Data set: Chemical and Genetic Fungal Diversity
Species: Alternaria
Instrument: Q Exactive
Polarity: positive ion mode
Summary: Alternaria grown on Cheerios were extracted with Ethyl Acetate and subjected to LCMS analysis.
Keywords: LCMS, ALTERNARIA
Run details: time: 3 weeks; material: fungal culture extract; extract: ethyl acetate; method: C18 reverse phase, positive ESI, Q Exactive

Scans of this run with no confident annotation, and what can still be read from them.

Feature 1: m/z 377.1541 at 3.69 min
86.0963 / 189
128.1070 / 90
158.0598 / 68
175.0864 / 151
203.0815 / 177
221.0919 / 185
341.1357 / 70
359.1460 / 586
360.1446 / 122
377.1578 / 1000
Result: Fragments with one fitting formula: 128.1070 C7H14NO+, 86.0963 C5H12N+. Often a marker: 86.0963 (leucine or isoleucine immonium); isomers are possible.

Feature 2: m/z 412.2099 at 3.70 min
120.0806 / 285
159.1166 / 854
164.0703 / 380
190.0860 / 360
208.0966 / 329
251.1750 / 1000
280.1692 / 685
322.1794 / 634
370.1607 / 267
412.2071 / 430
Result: Ion formula probably C24H30NO5+. Another ion of the same compound would help confirm this.
Fragment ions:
- 120.0806 C8H10N+
- 159.1166 C12H15+
- 164.0703 C9H10NO2+
- 190.0860 C11H12NO2+
- 208.0966 C11H14NO3+
- 280.1692 C19H22NO+
- 322.1794 C21H24NO2+
- 412.2071 C24H30NO5+ precursor

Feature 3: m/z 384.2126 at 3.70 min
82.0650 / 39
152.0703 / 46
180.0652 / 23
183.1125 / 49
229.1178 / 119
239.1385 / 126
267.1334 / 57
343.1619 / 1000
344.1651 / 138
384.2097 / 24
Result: Ion formula C18H30N3O6+; adduct and structure open. This scan alone may not settle the call. Much of the strong signal is not assigned to this ion.

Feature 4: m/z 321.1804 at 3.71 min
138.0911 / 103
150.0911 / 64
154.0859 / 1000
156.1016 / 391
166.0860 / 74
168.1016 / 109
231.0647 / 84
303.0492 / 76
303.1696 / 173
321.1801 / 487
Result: Ion formula probably C17H25N2O4+. This spectrum alone may not be enough to confirm it.
Fragment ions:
- 138.0911 C8H12NO+
- 150.0911 C9H12NO+
- 154.0859 C8H12NO2+
- 156.1016 C8H14NO2+
- 166.0860 C9H12NO2+
- 168.1016 C9H14NO2+
- 303.1696 C17H23N2O3+
- 321.1801 C17H25N2O4+ precursor

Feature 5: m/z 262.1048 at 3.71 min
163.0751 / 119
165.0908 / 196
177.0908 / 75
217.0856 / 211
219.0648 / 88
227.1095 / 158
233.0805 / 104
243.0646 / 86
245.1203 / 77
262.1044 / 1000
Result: C12H17NNaO4+; most likely C12H17NO4 as [M+Na]+. No structure assigned. This scan alone may not settle the call.
Fragment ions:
- 163.0751 C10H11O2+
- 165.0908 C10H13O2+
- 177.0908 C11H13O2+
- 262.1044 C12H17NNaO4+ precursor
Possible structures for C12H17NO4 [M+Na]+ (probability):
- Dihydroisoflavipucine, Cc1cc2c(c(=O)[nH]1)OC(C(O)CC(C)C)O2: 14%
- other: 86%

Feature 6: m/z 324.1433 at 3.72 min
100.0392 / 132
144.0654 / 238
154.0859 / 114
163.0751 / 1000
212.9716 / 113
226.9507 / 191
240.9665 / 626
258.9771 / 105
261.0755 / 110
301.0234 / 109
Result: Ion formula probably C16H22NO6+.
Fragment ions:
- 100.0392 C4H6NO2+
- 144.0654 C6H10NO3+
- 154.0859 C8H12NO2+
- 163.0751 C10H11O2+
- 261.0755 C14H13O5+

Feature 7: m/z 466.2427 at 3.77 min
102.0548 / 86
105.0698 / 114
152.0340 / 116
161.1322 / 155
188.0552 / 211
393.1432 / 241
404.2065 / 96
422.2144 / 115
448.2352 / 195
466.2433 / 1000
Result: C24H36NO8+; most likely C24H35NO8 as [M+H]+. No structure assigned.
Fragment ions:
- 102.0548 C4H8NO2+
- 105.0698 C8H9+
- 152.0340 C7H6NO3+
- 161.1322 C12H17+
- 188.0552 C7H10NO5+
- 404.2065 C22H30NO6+
- 466.2433 C24H36NO8+ precursor

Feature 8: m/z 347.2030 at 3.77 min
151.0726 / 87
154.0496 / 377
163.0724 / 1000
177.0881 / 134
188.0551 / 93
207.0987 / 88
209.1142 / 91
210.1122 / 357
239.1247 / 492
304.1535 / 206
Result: Tentatively COCNc1nc(N(COC)COC)nc(N(COC)COC)n1 or a related isomer (C13H26N6O5, [M+H]+).
Fragment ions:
- 154.0496 C7H8NO3+
- 163.0724 C6H7N6+
- 177.0881 C7H9N6+
- 188.0551 C7H10NO5+
Possible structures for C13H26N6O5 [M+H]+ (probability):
- COCNc1nc(N(COC)COC)nc(N(COC)COC)n1: 43%
- other: 57%

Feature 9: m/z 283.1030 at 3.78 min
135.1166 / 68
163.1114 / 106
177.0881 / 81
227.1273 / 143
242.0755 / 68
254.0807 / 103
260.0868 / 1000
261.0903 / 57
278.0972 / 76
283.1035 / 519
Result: Fragments with one fitting formula: 163.1114 C11H15O+.

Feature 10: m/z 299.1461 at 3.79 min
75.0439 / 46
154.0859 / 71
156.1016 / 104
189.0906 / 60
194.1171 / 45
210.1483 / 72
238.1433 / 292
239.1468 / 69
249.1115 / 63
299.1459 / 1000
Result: Fragments with one fitting formula: 156.1016 C8H14NO2+, 154.0859 C8H12NO2+, 75.0439 C3H7O2+.

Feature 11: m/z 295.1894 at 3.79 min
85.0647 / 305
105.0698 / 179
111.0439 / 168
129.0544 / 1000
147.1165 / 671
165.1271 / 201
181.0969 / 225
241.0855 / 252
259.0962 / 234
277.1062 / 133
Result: C17H27O4+; most likely C17H26O4 as [M+H]+. No structure assigned.
Fragment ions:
- 85.0647 C5H9O+
- 105.0698 C8H9+
- 111.0439 C6H7O2+
- 129.0544 C6H9O3+
- 147.1165 C11H15+
- 165.1271 C11H17O+

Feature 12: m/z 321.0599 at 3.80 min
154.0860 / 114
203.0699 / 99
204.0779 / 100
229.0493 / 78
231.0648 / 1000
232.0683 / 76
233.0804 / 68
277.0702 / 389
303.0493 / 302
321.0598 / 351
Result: Tentatively alternarian acid, COc1cc(O)c(C(=O)O)c(-c2c(C)cc(C(=O)O)oc2=O)c1 or a related isomer (C15H12O8, [M+H]+).
Fragment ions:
- 203.0699 C12H11O3+
- 229.0493 C13H9O4+
- 231.0648 C13H11O4+
- 233.0804 C13H13O4+
- 277.0702 C14H13O6+
- 303.0493 C15H11O7+
- 321.0598 C15H13O8+ precursor
Possible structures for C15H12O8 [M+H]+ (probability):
- alternarian acid, COc1cc(O)c(C(=O)O)c(-c2c(C)cc(C(=O)O)oc2=O)c1: 9%
- Alternatain B, COc1cc(O)c(C(=O)O)c(-c2cc(=O)oc(C(=O)O)c2C)c1: 5%
- other: 86%

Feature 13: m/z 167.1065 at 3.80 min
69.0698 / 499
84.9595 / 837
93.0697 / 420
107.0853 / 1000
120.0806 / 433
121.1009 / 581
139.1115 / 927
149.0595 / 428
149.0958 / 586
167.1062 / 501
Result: Mass differences fit H2O to 149.0958, CO to 139.1115, CH2O2 to 121.1009, C2H4O2 to 107.0853. Fragments with one fitting formula: 149.0958 C10H13O+, 139.1115 C9H15O+, 121.1009 C9H13+, 120.0806 C8H10N+, 107.0853 C8H11+, 93.0697 C7H9+, 69.0698 C5H9+. Often a marker: 120.0806 (phenylalanine immonium); isomers are possible.

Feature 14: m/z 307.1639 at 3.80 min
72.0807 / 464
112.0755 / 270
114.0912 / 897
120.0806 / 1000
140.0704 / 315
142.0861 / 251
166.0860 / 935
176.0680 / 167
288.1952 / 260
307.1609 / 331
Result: Tentatively Acetyl-valyl-phenylalanine, CC(=O)NC(C(=O)NC(Cc1ccccc1)C(=O)O)C(C)C or a related isomer (C16H22N2O4, [M+H]+). Likely class: Carboxylic acids and derivatives.
Fragment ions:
- 72.0807 C4H10N+
- 112.0755 C6H10NO+
- 114.0912 C6H12NO+
- 120.0806 C8H10N+
- 140.0704 C7H10NO2+
- 142.0861 C7H12NO2+
- 166.0860 C9H12NO2+
Possible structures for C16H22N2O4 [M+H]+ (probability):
- Acetyl-valyl-phenylalanine, CC(=O)NC(C(=O)NC(Cc1ccccc1)C(=O)O)C(C)C: 53%
- other: 47%

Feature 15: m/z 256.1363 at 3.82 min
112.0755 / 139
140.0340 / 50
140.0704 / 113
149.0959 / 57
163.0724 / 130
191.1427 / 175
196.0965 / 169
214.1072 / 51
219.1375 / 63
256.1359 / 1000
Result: Fragments with one fitting formula: 149.0959 C10H13O+, 140.0704 C7H10NO2+, 112.0755 C6H10NO+.

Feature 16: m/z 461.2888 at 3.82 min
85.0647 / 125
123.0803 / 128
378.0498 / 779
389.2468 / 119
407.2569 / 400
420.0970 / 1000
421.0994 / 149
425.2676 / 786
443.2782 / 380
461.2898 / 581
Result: C27H41O6+; most likely C27H40O6 as [M+H]+. No structure assigned.
Fragment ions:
- 85.0647 C5H9O+
- 123.0803 C8H11O+
- 389.2468 C27H33O2+
- 407.2569 C27H35O3+
- 425.2676 C27H37O4+
- 443.2782 C27H39O5+
- 461.2898 C27H41O6+ precursor

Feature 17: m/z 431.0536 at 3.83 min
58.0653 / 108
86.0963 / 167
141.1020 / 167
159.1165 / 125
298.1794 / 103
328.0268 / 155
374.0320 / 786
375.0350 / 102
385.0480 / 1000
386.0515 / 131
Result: C19H15N2O8S+; most likely C19H14N2O8S as [M+H]+. No structure assigned.
Fragment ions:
- 328.0268 C16H10NO5S+
- 374.0320 C17H12NO7S+
- 385.0480 C18H13N2O6S+

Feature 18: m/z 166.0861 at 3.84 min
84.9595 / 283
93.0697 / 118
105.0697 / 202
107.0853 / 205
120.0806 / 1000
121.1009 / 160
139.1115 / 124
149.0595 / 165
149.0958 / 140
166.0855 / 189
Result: C9H12NO2+; most likely C9H11NO2 as [M+H]+. No structure assigned.
Fragment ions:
- 93.0697 C7H9+
- 105.0697 C8H9+
- 107.0853 C8H11+
- 120.0806 C8H10N+
- 149.0595 C9H9O2+
- 166.0855 C9H12NO2+ precursor
Possible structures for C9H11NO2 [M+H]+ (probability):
- Phenylalanine, NC(Cc1ccccc1)C(=O)O: 11%
- other: 89%

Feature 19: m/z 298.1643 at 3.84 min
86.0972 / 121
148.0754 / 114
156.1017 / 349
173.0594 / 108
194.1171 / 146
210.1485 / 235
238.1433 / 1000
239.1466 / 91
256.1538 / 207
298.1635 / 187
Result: C15H24NO5+; most likely C15H23NO5 as [M+H]+. No structure assigned.
Fragment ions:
- 86.0972 C5H12N+
- 148.0754 C9H10NO+
- 156.1017 C8H14NO2+
- 194.1171 C11H16NO2+
- 210.1485 C12H20NO2+
- 238.1433 C13H20NO3+
- 256.1538 C13H22NO4+
- 298.1635 C15H24NO5+ precursor

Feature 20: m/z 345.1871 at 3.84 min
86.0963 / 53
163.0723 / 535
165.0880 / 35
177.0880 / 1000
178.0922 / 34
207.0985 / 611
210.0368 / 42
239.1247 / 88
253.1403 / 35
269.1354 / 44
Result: Fragments with one fitting formula: 86.0963 C5H12N+.

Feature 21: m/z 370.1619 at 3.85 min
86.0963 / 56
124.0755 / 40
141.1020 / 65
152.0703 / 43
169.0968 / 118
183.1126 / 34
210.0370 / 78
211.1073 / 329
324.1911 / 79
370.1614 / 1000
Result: Ion formula probably C19H25NNaO5+. This scan alone may not settle the call.

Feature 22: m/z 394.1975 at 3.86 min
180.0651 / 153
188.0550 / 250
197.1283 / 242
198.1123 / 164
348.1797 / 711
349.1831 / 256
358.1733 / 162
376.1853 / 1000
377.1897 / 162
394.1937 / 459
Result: Formula candidates: C19H28N3O6+ (81% of fragment height).

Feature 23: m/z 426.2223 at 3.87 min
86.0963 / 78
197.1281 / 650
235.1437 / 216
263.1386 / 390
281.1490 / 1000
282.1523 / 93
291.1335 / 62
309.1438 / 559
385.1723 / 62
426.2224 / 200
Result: Ion formula probably C20H32N3O7+.
Fragment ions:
- 86.0963 C5H12N+
- 197.1281 C10H17N2O2+
- 235.1437 C13H19N2O2+
- 263.1386 C14H19N2O3+
- 281.1490 C14H21N2O4+
- 291.1335 C15H19N2O4+
- 309.1438 C15H21N2O5+
- 426.2224 C20H32N3O7+ precursor

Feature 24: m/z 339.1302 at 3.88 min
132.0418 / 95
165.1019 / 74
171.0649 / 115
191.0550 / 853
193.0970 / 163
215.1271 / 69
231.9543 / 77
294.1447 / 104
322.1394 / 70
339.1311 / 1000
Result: Ion formula probably C17H20N2NaO4+. Another ion of the same compound would help confirm this.
Fragment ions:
- 132.0418 C6H7NNaO+
- 165.1019 C9H13N2O+
- 171.0649 C8H11O4+
- 191.0550 C8H10NNaO3+•
- 193.0970 C10H13N2O2+
- 339.1311 C17H20N2NaO4+ precursor

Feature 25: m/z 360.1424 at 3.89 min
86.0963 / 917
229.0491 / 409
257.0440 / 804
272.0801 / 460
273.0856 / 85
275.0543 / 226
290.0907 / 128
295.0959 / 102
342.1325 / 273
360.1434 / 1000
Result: C19H22NO6+; most likely C19H21NO6 as [M+H]+. No structure assigned.
Fragment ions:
- 86.0963 C5H12N+
- 229.0491 C13H9O4+
- 257.0440 C14H9O5+
- 275.0543 C14H11O6+
- 295.0959 C18H15O4+
- 342.1325 C19H20NO5+
- 360.1434 C19H22NO6+ precursor

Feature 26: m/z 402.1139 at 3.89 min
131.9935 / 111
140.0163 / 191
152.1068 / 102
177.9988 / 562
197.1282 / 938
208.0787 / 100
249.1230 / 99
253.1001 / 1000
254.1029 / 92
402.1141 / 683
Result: Formula candidates: C16H24N3O5S2+ (96% of fragment height). Fragments with one fitting formula: 152.1068 C9H14NO+.

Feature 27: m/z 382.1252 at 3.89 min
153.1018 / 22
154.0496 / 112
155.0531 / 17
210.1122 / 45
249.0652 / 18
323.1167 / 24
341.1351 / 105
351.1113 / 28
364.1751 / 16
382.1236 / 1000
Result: Ion formula probably C19H21NNaO6+.

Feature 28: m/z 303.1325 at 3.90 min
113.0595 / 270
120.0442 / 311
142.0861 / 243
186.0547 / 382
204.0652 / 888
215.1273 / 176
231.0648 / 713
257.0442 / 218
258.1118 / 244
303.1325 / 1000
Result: C16H19N2O4+; most likely C16H18N2O4 as [M+H]+. No structure assigned.
Fragment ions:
- 113.0595 C6H9O2+
- 120.0442 C7H6NO+
- 142.0861 C7H12NO2+
- 186.0547 C11H8NO2+
- 204.0652 C11H10NO3+
- 231.0648 C13H11O4+
- 258.1118 C15H16NO3+
- 303.1325 C16H19N2O4+ precursor

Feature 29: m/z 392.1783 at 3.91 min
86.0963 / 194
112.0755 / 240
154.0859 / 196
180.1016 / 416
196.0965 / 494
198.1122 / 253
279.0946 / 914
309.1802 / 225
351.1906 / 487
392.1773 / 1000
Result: Ion formula probably C17H27N3NaO6+. This scan alone may not settle the call.
Fragment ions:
- 86.0963 C5H12N+
- 112.0755 C6H10NO+
- 154.0859 C8H12NO2+
- 180.1016 C10H14NO2+
- 196.0965 C10H14NO3+
- 198.1122 C10H16NO3+
- 279.0946 C11H16N2NaO5+
- 309.1802 C16H25N2O4+
- 392.1773 C17H27N3NaO6+ precursor

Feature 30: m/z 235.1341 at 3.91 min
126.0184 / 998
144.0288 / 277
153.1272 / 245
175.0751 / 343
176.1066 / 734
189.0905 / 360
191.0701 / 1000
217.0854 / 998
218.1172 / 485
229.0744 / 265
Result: Fragments with one fitting formula: 153.1272 C10H17O+.

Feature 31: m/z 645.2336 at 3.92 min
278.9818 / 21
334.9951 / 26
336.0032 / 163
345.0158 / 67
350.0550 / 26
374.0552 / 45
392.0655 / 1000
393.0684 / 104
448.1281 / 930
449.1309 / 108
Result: Ion formula probably C33H39O13+. What was isolated is the M+2 isotope of that ion.

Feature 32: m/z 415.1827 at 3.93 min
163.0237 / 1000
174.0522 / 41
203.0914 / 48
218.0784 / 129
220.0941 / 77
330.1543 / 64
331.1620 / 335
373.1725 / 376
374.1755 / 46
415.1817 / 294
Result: Ion formula probably C20H28N2NaO6+. Another ion of the same compound would help confirm this.
Fragment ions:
- 163.0237 C5H7O6+
- 174.0522 C8H9NNaO2+
- 203.0914 C9H15O5+
- 218.0784 C10H13NNaO3+
- 220.0941 C10H15NNaO3+
- 331.1620 C16H24N2NaO4+
- 373.1725 C18H26N2NaO5+
- 415.1817 C20H28N2NaO6+ precursor

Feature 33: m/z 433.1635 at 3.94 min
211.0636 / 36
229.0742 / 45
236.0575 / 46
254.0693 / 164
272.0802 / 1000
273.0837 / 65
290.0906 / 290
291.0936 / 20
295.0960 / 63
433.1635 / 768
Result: Formula candidates: C18H29N2O8S+ (91% of fragment height).

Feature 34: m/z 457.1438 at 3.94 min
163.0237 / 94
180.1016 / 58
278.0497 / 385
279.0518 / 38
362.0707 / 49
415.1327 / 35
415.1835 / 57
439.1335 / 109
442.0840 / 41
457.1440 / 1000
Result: Formula candidates: C19H25N2O11+ (72% of fragment height). If right, neutral C19H24N2O11, [M+H]+. Under C19H25N2O11+: fragment formulas: 439.1335 C19H23N2O10+, 415.1327 C17H23N2O10+, 362.0707 C13H16NO11+, 278.0497 C9H12NO9+, 180.1016 C10H14NO2+, 163.0237 C5H7O6+. Mass differences fit H2O to 439.1335.
